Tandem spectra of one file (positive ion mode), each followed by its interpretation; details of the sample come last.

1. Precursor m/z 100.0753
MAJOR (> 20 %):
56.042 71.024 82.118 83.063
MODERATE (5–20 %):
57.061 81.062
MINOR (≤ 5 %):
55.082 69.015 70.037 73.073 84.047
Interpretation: Ion formula probably C5H10NO+. This scan alone may not settle the call. Some main peaks are unassigned, so the spectrum may be mixed. Observed at 8.7 min.

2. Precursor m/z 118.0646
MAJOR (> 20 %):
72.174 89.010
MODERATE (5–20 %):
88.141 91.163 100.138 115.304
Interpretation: Ion formula probably C8H8N+. This scan alone may not settle the call. Some main peaks are unassigned, so the spectrum may be mixed. Observed at 8.8 min.

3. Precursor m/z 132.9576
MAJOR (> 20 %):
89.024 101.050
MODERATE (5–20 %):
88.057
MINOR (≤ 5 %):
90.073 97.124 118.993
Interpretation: Likely inorganic or metal-containing ion. This scan alone may not settle the call. Observed at 9.2 min.

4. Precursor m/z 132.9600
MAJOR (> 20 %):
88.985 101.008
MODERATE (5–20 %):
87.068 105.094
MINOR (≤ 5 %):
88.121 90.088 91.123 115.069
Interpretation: Likely inorganic or metal-containing ion. This scan alone may not settle the call. Observed at 9.4 min.

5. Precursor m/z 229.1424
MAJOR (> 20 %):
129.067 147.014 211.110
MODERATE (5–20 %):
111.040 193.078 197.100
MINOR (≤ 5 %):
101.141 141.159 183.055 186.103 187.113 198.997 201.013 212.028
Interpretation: Ion formula probably C12H21O4+. This scan alone may not settle the call. Some main peaks are unassigned, so the spectrum may be mixed. Observed at 9.4 min.

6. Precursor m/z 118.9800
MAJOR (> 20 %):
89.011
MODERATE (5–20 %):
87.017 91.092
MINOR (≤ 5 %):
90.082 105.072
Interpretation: Likely inorganic or metal-containing ion. This scan alone may not settle the call. Observed at 9.7 min.

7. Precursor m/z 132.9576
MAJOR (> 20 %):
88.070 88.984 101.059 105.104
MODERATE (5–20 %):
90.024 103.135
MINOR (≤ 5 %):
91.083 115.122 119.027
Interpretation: Likely inorganic or metal-containing ion. This scan alone may not settle the call. Observed at 10.0 min.

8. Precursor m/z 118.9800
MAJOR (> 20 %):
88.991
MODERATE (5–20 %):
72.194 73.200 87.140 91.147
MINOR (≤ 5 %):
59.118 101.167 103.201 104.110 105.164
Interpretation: Likely inorganic or metal-containing ion. This scan alone may not settle the call. Observed at 10.0 min.

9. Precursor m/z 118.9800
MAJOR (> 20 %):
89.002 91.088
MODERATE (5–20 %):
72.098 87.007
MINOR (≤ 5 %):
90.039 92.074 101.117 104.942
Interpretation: Likely inorganic or metal-containing ion. This scan alone may not settle the call. Observed at 10.0 min.

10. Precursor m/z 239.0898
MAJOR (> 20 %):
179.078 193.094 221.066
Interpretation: Ion formula C12H15O5+; adduct and structure open. This scan alone may not settle the call. Some main peaks are unassigned, so the spectrum may be mixed. Observed at 10.3 min.

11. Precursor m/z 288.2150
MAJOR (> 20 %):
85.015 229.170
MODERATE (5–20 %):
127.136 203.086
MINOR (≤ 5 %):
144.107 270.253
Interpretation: Ion formula probably C15H30NO4+. This scan alone may not settle the call. Some main peaks are unassigned, so the spectrum may be mixed. Observed at 10.6 min.

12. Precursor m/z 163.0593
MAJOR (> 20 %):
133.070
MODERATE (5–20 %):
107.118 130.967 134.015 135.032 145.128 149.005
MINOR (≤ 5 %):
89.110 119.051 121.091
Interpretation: Ion formula probably C6H11O5+. This scan alone may not settle the call. Some main peaks are unassigned, so the spectrum may be mixed. Observed at 10.7 min.

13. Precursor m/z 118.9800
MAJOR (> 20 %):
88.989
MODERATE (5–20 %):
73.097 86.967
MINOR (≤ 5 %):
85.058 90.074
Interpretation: Likely inorganic or metal-containing ion. This scan alone may not settle the call. Observed at 10.7 min.

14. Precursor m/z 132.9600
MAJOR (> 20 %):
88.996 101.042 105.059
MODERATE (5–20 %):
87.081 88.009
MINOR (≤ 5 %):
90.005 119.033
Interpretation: Likely inorganic or metal-containing ion. This scan alone may not settle the call. Observed at 10.8 min.

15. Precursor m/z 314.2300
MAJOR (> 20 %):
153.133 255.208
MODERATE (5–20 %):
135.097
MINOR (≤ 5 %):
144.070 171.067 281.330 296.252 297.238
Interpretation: Ion formula probably C17H32NO4+. This scan alone may not settle the call. Some main peaks are unassigned, so the spectrum may be mixed. Observed at 10.9 min.

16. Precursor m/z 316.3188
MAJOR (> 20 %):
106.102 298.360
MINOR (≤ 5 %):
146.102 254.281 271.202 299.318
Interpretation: Ion formula probably C19H42NO2+. This scan alone may not settle the call. Some main peaks are unassigned, so the spectrum may be mixed. Observed at 11.2 min.

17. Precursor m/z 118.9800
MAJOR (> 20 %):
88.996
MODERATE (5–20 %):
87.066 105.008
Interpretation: Likely inorganic or metal-containing ion. This scan alone may not settle the call. Observed at 11.4 min.

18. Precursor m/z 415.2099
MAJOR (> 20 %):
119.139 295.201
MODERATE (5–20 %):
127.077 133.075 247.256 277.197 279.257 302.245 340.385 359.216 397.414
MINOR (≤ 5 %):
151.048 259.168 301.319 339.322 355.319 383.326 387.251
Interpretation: Ion formula probably C24H31O6+. This scan alone may not settle the call. Some main peaks are unassigned, so the spectrum may be mixed. Observed at 11.5 min.

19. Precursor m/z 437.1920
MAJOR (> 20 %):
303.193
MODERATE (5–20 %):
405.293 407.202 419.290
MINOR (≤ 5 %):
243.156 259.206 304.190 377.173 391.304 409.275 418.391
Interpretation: Ion formula probably C24H30NaO6+. This ion alone may not settle the call. Observed at 11.6 min.

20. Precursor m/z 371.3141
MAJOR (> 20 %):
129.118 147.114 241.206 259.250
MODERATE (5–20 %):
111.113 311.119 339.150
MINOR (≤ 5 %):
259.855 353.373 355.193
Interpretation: Ion formula probably C22H43O4+. This scan alone may not settle the call. Some main peaks are unassigned, so the spectrum may be mixed. Observed at 11.7 min.

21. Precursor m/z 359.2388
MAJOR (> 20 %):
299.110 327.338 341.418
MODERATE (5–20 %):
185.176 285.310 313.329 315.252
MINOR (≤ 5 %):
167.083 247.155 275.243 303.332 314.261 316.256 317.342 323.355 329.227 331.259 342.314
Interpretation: Likely siloxane background ion. This scan alone may not settle the call. Observed at 11.8 min.

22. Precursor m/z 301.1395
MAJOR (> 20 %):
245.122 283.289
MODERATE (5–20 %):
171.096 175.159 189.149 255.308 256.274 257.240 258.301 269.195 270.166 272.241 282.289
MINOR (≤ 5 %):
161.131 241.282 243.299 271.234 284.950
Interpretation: Ion formula probably C16H22NaO4+. This ion alone may not settle the call. Some main peaks are unassigned, so the spectrum may be mixed. Observed at 11.9 min.

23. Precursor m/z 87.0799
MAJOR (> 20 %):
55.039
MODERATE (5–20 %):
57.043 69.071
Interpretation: Ion formula probably C5H11O+. This scan alone may not settle the call. Some main peaks are unassigned, so the spectrum may be mixed. Observed at 12.0 min.

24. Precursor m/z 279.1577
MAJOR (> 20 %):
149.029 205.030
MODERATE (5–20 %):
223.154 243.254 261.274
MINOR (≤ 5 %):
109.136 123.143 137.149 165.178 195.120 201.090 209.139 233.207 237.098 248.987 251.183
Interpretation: Ion formula C16H23O4+; adduct and structure open. This scan alone may not settle the call. Some main peaks are unassigned, so the spectrum may be mixed. Observed at 12.0 min.

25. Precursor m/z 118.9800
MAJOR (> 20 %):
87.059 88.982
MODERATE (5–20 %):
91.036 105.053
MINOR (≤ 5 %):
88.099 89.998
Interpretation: Likely inorganic or metal-containing ion. This scan alone may not settle the call. Observed at 12.0 min.

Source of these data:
Organism or sample type: Homo sapiens
Acquired on: LTQ Orbitrap Velos (Thermo Scientific)
Material: maternal plasma
Data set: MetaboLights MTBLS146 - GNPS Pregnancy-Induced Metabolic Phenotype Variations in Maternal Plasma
